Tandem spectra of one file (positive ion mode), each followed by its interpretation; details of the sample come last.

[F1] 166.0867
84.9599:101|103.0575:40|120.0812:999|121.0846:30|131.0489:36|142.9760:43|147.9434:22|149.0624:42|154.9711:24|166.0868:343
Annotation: [M+H]+ of C9H11NO2, probably Phenylalanine, NC(Cc1ccccc1)C(=O)O. Class: Carboxylic acids and derivatives. This scan alone may not settle the call. Eluted at 0.7 min.
Structure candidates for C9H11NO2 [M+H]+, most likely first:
  85% Phenylalanine, NC(Cc1ccccc1)C(=O)O
  15% other
Assigned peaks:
  m/z 166.0868 C9H12NO2+ precursor
  m/z 120.0812 C8H10N+ phenylalanine immonium

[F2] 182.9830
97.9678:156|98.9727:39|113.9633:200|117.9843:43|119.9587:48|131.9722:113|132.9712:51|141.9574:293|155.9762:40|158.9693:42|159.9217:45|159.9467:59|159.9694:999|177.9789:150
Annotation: Likely inorganic or metal-containing ion. Eluted at 0.8 min.

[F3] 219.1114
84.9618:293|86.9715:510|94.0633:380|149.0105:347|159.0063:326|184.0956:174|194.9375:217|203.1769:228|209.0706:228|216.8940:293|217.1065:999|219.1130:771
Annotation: Best ion formula, uncertain: C12H15N2O2+. This scan alone may not settle the call. Eluted at 0.9 min.

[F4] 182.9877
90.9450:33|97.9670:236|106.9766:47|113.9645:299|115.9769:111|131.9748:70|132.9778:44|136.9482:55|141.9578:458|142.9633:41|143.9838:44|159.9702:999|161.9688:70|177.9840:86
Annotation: Likely inorganic or metal-containing ion. Eluted at 1.5 min.

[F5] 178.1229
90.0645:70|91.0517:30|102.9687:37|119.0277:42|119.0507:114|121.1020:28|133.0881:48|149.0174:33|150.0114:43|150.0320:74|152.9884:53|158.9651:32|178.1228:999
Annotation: Best ion formula, uncertain: C11H16NO+. Eluted at 1.8 min.

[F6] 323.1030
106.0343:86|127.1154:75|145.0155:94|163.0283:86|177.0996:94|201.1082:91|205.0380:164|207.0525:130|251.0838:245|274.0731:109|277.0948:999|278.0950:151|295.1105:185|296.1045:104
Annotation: Best ion formula, uncertain: C18H15N2O4+. Eluted at 1.9 min.
Assigned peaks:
  m/z 277.0948 C17H13N2O2+ (loss of CH2O2)
  m/z 274.0731 C17H10N2O2+•
  m/z 207.0525 C10H9NO4+•

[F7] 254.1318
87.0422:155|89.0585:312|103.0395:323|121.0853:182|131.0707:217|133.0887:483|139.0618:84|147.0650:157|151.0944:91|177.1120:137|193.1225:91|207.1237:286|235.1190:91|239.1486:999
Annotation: Low-mass fragments fit 89.0585 C4H9O2+. Commonly read as 89.0585 (polyethylene glycol unit), though other structures fit. Eluted at 1.9 min.

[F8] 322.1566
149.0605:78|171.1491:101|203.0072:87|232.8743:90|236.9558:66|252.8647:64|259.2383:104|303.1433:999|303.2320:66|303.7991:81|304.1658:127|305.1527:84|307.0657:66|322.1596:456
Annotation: Best ion formula, uncertain: C19H20N3O2+. This scan alone may not settle the call. Eluted at 2.0 min.

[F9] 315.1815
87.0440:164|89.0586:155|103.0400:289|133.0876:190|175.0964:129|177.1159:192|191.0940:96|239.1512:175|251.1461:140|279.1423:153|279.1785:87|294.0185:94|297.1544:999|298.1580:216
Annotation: Probably not a sample metabolite as such: magnesium adduct ion, MgC15H31O3S+. Eluted at 2.2 min.

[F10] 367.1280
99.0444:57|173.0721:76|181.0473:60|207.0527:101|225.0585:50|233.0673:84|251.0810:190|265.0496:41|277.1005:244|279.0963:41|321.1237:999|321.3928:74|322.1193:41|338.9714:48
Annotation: C20H19N2O5+; most likely C20H18N2O5 as [M+H]+. No structure assigned. This scan alone may not settle the call. Eluted at 2.2 min.
Assigned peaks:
  m/z 321.1237 C19H17N2O3+ (loss of CH2O2)
  m/z 279.0963 C13H15N2O5+ (loss of C7H4)
  m/z 265.0496 C16H9O4+
  m/z 251.0810 C15H11N2O2+
  m/z 207.0527 C10H9NO4+•
  m/z 99.0444 C5H7O2+

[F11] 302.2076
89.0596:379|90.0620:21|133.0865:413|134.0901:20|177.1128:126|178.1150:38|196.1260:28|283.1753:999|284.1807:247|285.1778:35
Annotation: Probably not a sample metabolite as such: magnesium adduct ion, MgC16H31O2Na+. Eluted at 2.2 min.

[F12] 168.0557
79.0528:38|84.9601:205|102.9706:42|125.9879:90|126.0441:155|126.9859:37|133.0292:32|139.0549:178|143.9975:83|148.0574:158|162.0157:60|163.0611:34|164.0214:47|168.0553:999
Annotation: Precursor loses C2H2O to 126.0441. Low-mass fragments fit 139.0549 C11H7+. Eluted at 2.2 min.

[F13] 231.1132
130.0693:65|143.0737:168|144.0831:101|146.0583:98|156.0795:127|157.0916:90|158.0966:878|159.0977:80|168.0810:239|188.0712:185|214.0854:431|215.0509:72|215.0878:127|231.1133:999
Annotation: [M+H]+ of C13H14N2O2, probably Tetrahydroharman-3-carboxylic acid, CC1NC(C(=O)O)Cc2c1[nH]c1ccccc21. This scan alone may not settle the call. Eluted at 2.3 min.
Structure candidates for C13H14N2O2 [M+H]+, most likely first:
  79% Tetrahydroharman-3-carboxylic acid, CC1NC(C(=O)O)Cc2c1[nH]c1ccccc21
  21% other
Assigned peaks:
  m/z 231.1133 C13H15N2O2+ precursor
  m/z 214.0854 C13H12NO2+ (loss of NH3)
  m/z 188.0712 C11H10NO2+ (loss of C2H5N)
  m/z 168.0810 C12H10N+ (loss of CH5NO2)
  m/z 158.0966 C11H12N+ (loss of C2H3NO2)
  m/z 156.0795 C11H10N+ (loss of C2H5NO2)
  m/z 143.0737 C10H9N+•

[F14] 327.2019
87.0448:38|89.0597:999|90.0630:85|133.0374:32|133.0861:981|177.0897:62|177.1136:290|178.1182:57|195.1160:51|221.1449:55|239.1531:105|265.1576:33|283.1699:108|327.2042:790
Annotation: Ranked ion formulas (unconfirmed): C14H31O8+ 0.35; C15H27N4O4+ 0.19. Low-mass fragments fit 133.0861 C6H13O3+, 89.0597 C4H9O2+. Commonly read as 133.0861 (polyethylene glycol unit), 89.0597 (polyethylene glycol unit), though other structures fit. Eluted at 2.3 min.

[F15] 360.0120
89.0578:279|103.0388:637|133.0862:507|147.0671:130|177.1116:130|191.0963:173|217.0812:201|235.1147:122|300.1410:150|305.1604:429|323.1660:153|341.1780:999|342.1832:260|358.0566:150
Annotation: Low-mass fragments fit 133.0862 C6H13O3+, 103.0388 C4H7O3+. Commonly read as 133.0862 (polyethylene glycol unit), though other structures fit. Eluted at 2.4 min.

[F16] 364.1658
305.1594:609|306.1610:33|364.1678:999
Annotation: Ion formula C21H22N3O3+; adduct and structure open. This scan alone may not settle the call. Eluted at 2.4 min.

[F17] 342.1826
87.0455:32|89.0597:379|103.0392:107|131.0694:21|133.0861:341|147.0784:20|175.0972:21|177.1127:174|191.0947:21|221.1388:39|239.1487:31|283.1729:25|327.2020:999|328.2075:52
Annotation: Probably not a sample metabolite as such: magnesium adduct ion, MgC18H28N3S+. Eluted at 2.4 min.

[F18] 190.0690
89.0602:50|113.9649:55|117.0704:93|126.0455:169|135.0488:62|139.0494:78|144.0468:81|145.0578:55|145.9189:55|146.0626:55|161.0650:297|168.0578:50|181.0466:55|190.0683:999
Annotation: Low-mass fragments fit 139.0494 C6H7N2O2+, 117.0704 C9H9+, 89.0602 C4H9O2+. Commonly read as 89.0602 (polyethylene glycol unit), though other structures fit. Eluted at 2.4 min.

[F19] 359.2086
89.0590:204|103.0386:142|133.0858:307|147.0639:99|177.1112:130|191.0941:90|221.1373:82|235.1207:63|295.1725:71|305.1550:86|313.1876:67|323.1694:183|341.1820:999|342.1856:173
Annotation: Probably not a sample metabolite as such: magnesium adduct ion, MgC17H35O4S+. Eluted at 2.4 min.

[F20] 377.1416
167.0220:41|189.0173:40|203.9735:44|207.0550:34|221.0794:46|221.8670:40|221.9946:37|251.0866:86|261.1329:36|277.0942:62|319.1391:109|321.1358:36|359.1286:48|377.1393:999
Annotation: Best ion formula, uncertain: C14H26NaO10+. This scan alone may not settle the call. Eluted at 2.4 min.

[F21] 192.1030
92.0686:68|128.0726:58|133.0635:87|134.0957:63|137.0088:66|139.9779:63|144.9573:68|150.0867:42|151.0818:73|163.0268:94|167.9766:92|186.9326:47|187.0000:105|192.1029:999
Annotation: Best ion formula, uncertain: C11H14NO2+. This scan alone may not settle the call. Eluted at 2.4 min.

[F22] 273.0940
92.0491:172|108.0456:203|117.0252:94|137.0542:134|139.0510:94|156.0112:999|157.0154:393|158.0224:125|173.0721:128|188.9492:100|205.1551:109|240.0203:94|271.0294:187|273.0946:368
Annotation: Low-mass fragments fit 92.0491 C6H6N+. Eluted at 2.5 min.

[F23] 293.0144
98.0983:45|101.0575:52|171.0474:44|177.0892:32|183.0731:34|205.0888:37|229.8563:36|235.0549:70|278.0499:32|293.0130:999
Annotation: Best ion formula, uncertain: C9H10N4NaO2S2+. This ion alone may not settle the call. Eluted at 2.5 min.

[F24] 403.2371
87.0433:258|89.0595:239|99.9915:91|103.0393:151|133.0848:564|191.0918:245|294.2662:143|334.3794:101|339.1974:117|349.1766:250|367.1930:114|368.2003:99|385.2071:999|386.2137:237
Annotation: Probably not a sample metabolite as such: magnesium adduct ion, MgC14H36N4O6Na+. This scan alone may not settle the call. Eluted at 2.6 min.

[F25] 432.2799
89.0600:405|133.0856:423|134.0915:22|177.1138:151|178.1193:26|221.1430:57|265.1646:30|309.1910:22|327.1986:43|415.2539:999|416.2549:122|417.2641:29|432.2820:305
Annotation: [M+NH4]+ of C18H38O10, probably Nonaethylene glycol, OCCOCCOCCOCCOCCOCCOCCOCCOCCO. Eluted at 2.6 min.
Structure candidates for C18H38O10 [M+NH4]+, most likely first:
  86% Nonaethylene glycol, OCCOCCOCCOCCOCCOCCOCCOCCOCCO
  14% other
Assigned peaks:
  m/z 432.2820 C18H42NO10+ precursor
  m/z 415.2539 C18H39O10+ (loss of NH3)
  m/z 327.1986 C14H31O8+ (*OCCOCCOCCOCCOCCOCCOCCO)
  m/z 177.1138 C11H15NO+•
  m/z 133.0856 C6H13O3+ (*CCOCCOCCO)
  m/z 89.0600 C4H9O2+ (*CCOCCO)

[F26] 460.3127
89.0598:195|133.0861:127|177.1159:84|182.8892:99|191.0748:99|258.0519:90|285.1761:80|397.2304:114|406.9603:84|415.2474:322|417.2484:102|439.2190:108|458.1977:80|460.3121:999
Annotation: Best ion formula, uncertain: C20H46NO10+. This scan alone may not settle the call. Eluted at 2.6 min.

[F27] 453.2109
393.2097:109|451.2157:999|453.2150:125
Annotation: Best ion formula, uncertain: C18H38KO10+. This ion alone may not settle the call. Some main peaks are unassigned, so the spectrum may be mixed. Eluted at 2.6 min.

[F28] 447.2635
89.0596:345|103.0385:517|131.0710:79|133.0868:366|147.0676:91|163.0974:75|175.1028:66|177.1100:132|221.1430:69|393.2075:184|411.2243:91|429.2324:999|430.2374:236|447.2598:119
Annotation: Low-mass fragments fit 131.0710 C6H11O3+, 103.0385 C4H7O3+, 89.0596 C4H9O2+. Commonly read as 89.0596 (polyethylene glycol unit), though other structures fit. Eluted at 2.7 min.

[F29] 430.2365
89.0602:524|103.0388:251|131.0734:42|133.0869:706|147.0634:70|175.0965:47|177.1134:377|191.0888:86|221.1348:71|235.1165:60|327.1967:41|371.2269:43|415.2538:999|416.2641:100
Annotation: Low-mass fragments fit 103.0388 C4H7O3+, 89.0602 C4H9O2+. Commonly read as 89.0602 (polyethylene glycol unit), though other structures fit. Eluted at 2.7 min.

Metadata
Source: Homo sapiens
Acquired on: maXis
Study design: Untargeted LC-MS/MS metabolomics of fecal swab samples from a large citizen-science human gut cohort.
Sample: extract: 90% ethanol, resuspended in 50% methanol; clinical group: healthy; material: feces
Dataset: AmericanGut3K dataset
Accession: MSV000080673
